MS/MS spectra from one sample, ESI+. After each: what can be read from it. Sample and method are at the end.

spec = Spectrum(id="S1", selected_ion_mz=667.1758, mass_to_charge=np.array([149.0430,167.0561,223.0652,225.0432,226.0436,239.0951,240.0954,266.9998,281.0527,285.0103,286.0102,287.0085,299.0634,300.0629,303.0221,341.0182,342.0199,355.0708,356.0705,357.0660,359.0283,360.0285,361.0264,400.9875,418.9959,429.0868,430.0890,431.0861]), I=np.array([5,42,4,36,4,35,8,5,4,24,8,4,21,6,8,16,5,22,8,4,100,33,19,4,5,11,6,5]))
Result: Reads as siloxane background ion. tR 9.3 min.

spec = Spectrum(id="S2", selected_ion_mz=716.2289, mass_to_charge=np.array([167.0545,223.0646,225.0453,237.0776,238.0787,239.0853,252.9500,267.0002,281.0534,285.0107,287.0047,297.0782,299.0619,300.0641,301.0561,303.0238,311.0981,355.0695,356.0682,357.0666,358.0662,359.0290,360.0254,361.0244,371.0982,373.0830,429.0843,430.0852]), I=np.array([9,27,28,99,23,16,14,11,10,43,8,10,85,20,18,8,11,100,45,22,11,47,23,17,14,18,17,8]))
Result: Reads as siloxane background ion. tR 9.3 min.

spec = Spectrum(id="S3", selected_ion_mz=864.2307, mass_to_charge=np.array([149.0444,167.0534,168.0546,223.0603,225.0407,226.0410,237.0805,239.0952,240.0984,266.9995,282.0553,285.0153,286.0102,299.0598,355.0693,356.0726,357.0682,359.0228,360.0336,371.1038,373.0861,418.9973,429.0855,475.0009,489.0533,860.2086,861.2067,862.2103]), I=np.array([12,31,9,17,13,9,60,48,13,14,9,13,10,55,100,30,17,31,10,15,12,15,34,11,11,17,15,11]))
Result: Reads as siloxane background ion. This scan alone may not settle the call. tR 9.4 min.

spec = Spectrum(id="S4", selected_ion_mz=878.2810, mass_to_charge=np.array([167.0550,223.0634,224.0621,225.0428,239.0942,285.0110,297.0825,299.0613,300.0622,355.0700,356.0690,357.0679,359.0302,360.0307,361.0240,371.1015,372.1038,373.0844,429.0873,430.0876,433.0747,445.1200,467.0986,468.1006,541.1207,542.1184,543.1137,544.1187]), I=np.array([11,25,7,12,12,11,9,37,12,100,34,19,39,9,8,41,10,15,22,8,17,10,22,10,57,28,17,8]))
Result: Reads as siloxane background ion. tR 9.4 min.

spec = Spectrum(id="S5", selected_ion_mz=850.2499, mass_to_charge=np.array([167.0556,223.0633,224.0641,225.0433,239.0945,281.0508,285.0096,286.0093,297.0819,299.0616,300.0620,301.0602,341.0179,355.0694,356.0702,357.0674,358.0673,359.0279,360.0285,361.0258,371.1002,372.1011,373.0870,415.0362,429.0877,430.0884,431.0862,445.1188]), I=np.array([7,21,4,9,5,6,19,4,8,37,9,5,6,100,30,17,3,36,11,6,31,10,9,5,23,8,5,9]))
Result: Reads as siloxane background ion. tR 9.4 min.

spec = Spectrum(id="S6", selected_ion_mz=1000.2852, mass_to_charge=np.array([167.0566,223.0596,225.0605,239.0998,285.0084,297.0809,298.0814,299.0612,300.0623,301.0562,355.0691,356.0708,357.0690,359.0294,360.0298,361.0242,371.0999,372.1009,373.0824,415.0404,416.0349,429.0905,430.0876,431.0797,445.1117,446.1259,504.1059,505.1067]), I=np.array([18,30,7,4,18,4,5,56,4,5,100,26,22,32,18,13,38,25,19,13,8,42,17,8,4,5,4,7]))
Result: Reads as siloxane background ion. tR 9.6 min.

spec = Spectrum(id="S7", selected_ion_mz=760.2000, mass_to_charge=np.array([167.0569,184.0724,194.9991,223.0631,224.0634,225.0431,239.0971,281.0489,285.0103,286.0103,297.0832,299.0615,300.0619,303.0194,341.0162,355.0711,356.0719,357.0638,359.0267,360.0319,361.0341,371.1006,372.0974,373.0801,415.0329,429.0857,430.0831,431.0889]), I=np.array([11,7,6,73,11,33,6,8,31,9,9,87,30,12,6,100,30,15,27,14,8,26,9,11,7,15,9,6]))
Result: Reads as siloxane background ion. tR 9.7 min.

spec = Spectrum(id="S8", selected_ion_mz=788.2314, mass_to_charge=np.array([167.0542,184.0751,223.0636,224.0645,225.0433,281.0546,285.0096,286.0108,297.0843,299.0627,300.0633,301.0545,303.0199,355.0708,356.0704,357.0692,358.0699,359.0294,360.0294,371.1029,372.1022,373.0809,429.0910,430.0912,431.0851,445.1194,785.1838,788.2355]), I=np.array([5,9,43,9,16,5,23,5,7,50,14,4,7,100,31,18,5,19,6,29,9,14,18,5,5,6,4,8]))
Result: Reads as siloxane background ion. tR 9.7 min.

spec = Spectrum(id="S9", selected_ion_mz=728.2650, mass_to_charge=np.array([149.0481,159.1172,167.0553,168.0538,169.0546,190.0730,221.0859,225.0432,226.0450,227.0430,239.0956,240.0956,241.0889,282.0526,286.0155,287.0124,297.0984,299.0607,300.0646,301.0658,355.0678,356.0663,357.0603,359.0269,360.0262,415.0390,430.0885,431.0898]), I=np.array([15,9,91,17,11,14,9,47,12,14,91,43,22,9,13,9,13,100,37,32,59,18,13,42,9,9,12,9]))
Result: Reads as siloxane background ion. tR 9.7 min.

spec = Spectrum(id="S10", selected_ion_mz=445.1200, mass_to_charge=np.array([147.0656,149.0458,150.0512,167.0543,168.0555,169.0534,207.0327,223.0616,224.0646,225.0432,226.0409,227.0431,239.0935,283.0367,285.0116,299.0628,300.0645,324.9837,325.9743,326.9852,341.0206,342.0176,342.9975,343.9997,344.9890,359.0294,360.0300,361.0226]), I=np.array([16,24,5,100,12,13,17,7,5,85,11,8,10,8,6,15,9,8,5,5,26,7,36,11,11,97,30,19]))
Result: Reads as siloxane background ion. tR 9.8 min.

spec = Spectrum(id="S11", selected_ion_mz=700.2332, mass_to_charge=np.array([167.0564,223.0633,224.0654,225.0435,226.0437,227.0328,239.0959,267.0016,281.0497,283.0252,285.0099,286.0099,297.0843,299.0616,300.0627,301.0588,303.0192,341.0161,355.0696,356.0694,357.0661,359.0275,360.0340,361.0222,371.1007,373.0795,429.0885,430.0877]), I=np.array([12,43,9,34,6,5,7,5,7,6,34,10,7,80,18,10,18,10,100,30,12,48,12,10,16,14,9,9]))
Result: Reads as siloxane background ion. tR 9.8 min.

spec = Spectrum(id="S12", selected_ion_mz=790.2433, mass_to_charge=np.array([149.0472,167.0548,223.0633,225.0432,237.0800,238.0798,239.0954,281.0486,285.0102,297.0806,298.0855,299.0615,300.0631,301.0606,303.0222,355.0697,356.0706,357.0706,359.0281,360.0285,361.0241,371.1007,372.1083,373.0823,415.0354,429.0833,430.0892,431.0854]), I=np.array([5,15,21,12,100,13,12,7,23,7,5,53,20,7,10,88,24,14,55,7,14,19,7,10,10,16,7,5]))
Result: Reads as siloxane background ion. tR 9.8 min.

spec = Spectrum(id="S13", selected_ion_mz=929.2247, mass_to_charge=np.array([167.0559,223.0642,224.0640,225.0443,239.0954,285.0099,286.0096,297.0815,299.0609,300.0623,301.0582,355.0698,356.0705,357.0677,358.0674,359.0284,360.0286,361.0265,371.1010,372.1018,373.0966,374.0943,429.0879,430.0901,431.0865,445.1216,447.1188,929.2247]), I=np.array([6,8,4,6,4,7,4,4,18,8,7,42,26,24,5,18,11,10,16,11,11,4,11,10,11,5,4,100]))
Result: Reads as siloxane background ion. tR 9.9 min.

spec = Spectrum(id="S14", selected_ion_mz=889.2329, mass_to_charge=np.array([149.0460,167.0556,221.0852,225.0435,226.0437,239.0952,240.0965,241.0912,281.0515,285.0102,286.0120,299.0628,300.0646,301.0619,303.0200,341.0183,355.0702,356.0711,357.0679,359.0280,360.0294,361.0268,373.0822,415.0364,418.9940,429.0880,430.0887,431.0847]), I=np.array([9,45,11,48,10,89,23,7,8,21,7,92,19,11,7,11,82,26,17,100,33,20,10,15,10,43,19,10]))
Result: Reads as siloxane background ion. tR 9.9 min.

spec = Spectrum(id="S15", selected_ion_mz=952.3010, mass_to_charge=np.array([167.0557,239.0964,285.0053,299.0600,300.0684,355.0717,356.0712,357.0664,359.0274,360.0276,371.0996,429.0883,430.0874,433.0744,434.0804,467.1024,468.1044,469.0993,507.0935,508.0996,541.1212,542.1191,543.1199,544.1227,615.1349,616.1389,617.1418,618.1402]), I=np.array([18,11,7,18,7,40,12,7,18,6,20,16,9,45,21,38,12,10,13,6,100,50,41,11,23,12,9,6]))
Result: Reads as siloxane background ion. This scan alone may not settle the call. tR 9.9 min.

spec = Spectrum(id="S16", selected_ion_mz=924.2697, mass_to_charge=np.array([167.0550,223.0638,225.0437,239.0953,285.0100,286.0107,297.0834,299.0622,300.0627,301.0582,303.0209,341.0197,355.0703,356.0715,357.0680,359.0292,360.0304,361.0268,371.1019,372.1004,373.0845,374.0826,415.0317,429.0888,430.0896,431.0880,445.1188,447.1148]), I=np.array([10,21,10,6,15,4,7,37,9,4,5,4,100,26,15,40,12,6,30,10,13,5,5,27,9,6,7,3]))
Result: Reads as siloxane background ion. tR 9.9 min.

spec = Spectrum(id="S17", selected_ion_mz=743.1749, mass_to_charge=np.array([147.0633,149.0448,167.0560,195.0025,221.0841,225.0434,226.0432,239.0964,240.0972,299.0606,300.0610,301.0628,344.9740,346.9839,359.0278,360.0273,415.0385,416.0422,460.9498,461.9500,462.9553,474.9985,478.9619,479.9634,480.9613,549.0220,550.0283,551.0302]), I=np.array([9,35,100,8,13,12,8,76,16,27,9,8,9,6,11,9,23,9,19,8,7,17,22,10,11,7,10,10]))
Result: Reads as siloxane background ion. tR 10.0 min.

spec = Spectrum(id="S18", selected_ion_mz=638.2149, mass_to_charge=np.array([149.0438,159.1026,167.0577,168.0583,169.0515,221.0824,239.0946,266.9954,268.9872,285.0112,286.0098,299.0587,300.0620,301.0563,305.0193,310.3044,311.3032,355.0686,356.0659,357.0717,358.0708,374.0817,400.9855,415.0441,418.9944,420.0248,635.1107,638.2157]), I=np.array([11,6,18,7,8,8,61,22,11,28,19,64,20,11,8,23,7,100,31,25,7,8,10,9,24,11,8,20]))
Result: Reads as siloxane background ion. This scan alone may not settle the call. tR 10.1 min.

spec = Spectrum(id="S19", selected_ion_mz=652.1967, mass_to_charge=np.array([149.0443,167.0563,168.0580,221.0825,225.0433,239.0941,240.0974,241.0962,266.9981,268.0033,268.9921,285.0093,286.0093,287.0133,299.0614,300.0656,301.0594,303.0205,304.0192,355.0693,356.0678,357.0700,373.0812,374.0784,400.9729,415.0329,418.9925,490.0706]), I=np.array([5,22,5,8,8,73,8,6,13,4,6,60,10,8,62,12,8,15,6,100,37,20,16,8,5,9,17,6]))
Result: Reads as siloxane background ion. tR 10.1 min.

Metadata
Mass spectrometer: maXis
Run details: run type: blank; method: C18 reversed phase LC, maXis Q-TOF, ESI positive
Title: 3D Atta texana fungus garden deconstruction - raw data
